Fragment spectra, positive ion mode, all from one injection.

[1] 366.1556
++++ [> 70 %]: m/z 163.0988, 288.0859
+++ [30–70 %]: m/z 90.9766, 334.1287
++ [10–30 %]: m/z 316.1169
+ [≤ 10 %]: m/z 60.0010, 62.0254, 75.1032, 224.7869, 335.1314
Best ion formula, uncertain: C18H24NO7+. Another ion of the same compound would help confirm this. (p = 0.57). Retention time: 1.2 min.
Peaks:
- 163.0988 = C10H13NO+•
- 288.0859 = C15H14NO5+ loss of C3H10O2
- 316.1169 = C17H18NO5+ loss of CH6O2
- 334.1287 = C17H20NO6+ loss of CH4O

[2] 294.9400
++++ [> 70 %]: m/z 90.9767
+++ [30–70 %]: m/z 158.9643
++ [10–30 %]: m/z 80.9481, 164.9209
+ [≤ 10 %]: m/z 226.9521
Likely inorganic or metal-containing ion. (p = 0.80). Retention time: 0.3 min.

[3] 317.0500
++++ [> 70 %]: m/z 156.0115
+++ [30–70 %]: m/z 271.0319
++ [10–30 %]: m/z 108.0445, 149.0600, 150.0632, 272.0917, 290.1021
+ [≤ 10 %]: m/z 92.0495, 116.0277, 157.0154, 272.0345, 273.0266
Small ions: 108.0445 C6H6NO+, 92.0495 C6H6N+. No confident formula. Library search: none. Retention time: 1.9 min.

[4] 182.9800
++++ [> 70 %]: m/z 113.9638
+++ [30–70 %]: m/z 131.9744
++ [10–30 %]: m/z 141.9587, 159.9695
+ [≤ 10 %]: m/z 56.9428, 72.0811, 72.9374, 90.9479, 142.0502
Likely iron adduct ion: FeC6H9NS+. (p = 0.71). Retention time: 2.2 min.

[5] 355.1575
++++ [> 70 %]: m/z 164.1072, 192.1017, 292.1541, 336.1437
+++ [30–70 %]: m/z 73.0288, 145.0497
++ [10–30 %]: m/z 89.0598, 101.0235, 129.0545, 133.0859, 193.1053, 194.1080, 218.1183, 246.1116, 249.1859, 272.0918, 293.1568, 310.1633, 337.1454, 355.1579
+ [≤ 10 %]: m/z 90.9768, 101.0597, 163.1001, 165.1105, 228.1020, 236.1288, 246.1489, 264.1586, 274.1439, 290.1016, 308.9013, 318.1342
Small ions: 164.1072 C10H14NO+, 101.0235 C4H5O3+, 89.0598 C4H9O2+, 73.0288 C3H5O2+. No confident formula. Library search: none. Retention time: 0.7 min.

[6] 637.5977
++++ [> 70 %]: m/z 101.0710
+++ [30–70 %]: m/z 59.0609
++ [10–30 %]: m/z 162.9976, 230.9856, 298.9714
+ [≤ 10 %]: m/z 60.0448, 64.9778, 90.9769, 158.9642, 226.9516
Small ions: 101.0710 C4H9N2O+, 60.0448 C2H6NO+, 59.0609 C2H7N2+. No confident formula. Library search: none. Retention time: 7.6 min.

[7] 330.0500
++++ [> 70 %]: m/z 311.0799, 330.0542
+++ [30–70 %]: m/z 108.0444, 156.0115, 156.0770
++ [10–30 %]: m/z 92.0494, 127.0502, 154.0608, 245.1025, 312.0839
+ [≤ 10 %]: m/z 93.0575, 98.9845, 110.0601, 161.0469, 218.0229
Small ions: 154.0608 C6H8N3O2+, 127.0502 C5H7N2O2+, 110.0601 C6H8NO+, 92.0494 C6H6N+. No confident formula. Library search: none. Retention time: 2.6 min.

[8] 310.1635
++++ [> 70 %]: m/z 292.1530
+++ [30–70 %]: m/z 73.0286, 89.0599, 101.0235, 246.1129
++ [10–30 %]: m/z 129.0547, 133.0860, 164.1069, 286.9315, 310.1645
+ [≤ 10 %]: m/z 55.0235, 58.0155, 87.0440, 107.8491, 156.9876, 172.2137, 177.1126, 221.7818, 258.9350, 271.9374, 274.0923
Best ion formula, uncertain: C16H24NO5+. (p = 0.63). Retention time: 1.5 min.
Peaks:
- 73.0286 = C3H5O2+
- 87.0440 = C4H7O2+
- 89.0599 = C4H9O2+
- 101.0235 = C4H5O3+
- 129.0547 = C6H9O3+
- 133.0860 = C6H13O3+
- 164.1069 = C10H14NO+
- 177.1126 = C8H17O4+
- 246.1129 = C14H16NO3+ loss of C2H8O2
- 292.1530 = C16H22NO4+ loss of H2O
- 310.1645 = C16H24NO5+ (precursor)

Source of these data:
Organism: Homo sapiens
Mass spectrometer: Q Exactive
Extract: ethanol-water (9:1)
Method: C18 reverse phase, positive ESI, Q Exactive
Run type: standard
Keywords: SEED, untargeted metabolomics, fecal
Accession: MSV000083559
